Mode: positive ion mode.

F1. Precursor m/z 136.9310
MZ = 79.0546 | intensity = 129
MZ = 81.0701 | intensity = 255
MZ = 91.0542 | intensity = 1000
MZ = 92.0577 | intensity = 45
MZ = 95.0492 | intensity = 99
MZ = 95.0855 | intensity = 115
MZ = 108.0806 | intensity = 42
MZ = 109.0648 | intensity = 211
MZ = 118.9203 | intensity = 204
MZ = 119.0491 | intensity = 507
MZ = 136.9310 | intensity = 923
Losses from the precursor: H2O to 118.9203. Eluted at 419 s.

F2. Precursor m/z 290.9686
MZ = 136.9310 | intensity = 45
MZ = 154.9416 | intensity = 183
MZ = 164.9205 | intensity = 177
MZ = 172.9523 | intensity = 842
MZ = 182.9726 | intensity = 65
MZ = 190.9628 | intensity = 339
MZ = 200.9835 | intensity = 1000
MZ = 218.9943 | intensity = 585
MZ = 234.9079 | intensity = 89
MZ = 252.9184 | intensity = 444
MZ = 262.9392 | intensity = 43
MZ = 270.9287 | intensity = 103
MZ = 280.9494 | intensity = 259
Reads as inorganic or metal-containing ion. Confidence 0.80. Eluted at 415 s.

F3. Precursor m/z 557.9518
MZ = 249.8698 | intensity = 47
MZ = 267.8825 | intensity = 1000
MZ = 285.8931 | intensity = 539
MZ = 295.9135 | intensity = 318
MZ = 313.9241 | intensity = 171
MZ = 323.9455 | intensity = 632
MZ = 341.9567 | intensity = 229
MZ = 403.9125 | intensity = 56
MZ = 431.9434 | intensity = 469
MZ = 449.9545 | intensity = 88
Reads as inorganic or metal-containing ion. Confidence 0.80. Eluted at 412 s.

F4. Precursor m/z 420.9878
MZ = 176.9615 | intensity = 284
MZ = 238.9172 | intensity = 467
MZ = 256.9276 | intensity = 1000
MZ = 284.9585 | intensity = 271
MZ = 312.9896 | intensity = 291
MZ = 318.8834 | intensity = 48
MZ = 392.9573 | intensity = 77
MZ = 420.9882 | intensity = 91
Reads as inorganic or metal-containing ion. Confidence 0.80. Eluted at 423 s.

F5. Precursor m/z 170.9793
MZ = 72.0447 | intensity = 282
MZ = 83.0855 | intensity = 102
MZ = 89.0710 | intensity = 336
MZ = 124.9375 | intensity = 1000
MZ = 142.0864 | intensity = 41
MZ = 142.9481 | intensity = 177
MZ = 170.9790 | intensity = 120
Losses from the precursor: C2H4 to 142.9481, C2H6O to 124.9375. Eluted at 408 s.

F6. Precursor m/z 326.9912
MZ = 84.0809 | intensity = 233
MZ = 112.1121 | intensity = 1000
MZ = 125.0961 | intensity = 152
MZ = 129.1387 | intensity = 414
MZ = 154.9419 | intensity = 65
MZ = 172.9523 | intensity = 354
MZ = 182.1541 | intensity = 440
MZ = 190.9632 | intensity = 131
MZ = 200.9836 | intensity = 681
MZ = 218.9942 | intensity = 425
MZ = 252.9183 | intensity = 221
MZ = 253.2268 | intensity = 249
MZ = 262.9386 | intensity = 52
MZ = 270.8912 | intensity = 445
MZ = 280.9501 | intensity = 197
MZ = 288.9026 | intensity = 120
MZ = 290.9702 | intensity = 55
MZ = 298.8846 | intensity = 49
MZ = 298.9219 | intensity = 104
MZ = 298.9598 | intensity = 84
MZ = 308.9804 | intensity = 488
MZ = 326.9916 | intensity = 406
Reads as inorganic or metal-containing ion. Confidence 0.80. Eluted at 416 s.

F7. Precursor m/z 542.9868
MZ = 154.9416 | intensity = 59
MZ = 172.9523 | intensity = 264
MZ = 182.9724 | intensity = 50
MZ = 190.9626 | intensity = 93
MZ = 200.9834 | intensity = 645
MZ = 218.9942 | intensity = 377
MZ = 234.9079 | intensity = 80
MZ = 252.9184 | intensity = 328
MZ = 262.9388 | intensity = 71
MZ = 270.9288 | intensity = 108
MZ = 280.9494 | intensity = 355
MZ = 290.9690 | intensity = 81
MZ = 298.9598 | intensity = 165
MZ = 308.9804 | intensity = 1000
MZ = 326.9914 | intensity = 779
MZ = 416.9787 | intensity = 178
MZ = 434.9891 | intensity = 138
Reads as inorganic or metal-containing ion. Confidence 0.80. Eluted at 411 s.

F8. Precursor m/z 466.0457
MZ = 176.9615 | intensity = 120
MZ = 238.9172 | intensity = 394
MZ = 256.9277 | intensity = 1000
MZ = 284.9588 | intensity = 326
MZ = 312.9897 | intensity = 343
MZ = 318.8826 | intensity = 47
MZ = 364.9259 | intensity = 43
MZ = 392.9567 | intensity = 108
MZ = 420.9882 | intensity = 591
Reads as inorganic or metal-containing ion. Confidence 0.80. Eluted at 411 s.

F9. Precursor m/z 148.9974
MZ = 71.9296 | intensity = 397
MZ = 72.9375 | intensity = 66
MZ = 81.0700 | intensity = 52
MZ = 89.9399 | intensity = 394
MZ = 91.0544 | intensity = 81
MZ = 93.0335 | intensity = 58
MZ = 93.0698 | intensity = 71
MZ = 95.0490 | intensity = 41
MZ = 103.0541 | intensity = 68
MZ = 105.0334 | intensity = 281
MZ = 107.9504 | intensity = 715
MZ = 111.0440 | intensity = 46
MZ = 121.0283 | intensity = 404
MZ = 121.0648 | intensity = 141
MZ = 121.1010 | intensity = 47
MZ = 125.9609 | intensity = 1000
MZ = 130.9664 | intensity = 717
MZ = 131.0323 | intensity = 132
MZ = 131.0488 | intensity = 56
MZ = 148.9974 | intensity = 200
Reads as inorganic or metal-containing ion. Confidence 0.80. Eluted at 422 s.

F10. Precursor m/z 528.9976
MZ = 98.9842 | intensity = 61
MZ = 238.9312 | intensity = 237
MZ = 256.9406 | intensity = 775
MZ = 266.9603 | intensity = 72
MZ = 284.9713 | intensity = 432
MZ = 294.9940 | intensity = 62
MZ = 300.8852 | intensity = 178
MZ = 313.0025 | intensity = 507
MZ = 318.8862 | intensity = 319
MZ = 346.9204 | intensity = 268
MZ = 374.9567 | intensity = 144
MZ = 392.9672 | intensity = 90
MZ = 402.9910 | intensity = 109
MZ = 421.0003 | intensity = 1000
Reads as inorganic or metal-containing ion. Confidence 0.80. Eluted at 413 s.

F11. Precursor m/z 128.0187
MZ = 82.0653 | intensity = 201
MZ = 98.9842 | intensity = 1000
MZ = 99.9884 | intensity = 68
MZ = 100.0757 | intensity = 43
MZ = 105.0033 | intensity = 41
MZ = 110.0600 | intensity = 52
[M+H]+ of C2H7O4P; best candidate, uncertain: Ethyl dihydrogen phosphate, CCOP(=O)(O)O. What was isolated is the M+1 isotope of that ion. Confidence 0.69. Eluted at 416 s.

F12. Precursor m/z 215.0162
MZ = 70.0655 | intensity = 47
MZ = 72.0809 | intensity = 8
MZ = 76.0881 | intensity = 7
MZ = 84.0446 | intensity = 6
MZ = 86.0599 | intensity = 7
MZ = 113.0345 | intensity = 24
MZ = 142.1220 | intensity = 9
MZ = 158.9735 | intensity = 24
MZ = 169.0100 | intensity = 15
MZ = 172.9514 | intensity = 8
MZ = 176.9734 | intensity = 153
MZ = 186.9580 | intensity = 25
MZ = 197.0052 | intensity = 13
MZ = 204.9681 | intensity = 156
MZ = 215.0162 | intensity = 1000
Reads as inorganic or metal-containing ion. Confidence 0.80. Eluted at 410 s.

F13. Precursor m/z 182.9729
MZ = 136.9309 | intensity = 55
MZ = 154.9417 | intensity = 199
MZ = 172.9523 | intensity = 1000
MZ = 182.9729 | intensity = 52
Reads as inorganic or metal-containing ion. Confidence 0.80. Eluted at 413 s.

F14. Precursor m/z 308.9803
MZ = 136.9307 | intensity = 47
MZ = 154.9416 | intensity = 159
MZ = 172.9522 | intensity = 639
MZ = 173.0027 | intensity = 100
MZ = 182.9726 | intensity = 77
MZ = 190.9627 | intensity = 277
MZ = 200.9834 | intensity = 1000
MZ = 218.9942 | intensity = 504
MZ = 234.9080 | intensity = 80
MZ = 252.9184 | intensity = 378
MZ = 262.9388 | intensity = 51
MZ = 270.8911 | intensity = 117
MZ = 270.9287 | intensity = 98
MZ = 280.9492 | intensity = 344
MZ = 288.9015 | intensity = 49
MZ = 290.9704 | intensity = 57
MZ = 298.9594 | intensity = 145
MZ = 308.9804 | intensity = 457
Reads as inorganic or metal-containing ion. Confidence 0.80. Eluted at 416 s.

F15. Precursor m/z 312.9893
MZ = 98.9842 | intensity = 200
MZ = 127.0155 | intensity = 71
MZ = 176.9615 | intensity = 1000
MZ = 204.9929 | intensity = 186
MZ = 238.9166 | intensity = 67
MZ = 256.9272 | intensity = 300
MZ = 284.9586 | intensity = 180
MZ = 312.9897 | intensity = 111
Reads as inorganic or metal-containing ion. Confidence 0.80. Eluted at 413 s.

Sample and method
Source: Solanum lycopersicum
Instrument: Q Exactive
Sample: method: Scherzo column, positive ESI, Q Exactive; time: 24h; material: Seedling; extract: methanol-water (1:1)
Project: Tomato Endophyte Positive Mode
Tags: Tomato, Endophyte
